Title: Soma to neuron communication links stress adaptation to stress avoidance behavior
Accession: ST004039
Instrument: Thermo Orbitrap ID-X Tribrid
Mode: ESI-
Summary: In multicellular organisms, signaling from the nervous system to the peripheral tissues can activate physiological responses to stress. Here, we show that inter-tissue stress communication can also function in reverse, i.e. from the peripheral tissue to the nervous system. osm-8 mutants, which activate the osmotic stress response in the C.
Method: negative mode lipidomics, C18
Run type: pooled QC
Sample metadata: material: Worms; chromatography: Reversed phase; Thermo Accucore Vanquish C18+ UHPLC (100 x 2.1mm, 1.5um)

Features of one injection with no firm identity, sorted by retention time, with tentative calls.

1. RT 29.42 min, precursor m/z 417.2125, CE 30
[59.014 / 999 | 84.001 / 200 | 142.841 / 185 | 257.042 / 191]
The ion is C20H33O9-. A better scan would help confirm this. Confidence 0.96. The spectrum may be mixed.
Peak formulas, by exact mass: m/z 59.014 C2H3O2-

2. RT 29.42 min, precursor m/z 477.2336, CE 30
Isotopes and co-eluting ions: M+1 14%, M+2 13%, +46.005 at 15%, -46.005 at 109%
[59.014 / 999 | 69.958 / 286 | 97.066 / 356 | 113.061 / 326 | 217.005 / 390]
Tentative composition C22H37O11-. A better scan would help confirm this. Confidence 0.71.
Peak formulas, by exact mass: m/z 59.014 C2H3O2- | m/z 97.066 C6H9O- | m/z 113.061 C6H9O2-

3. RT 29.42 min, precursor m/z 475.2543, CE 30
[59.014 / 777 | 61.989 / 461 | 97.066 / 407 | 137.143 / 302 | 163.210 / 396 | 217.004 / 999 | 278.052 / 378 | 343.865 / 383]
Tentative composition C23H39O10-. A better scan would help confirm this. Much of the strong signal is not assigned to this ion. The spectrum may be mixed.
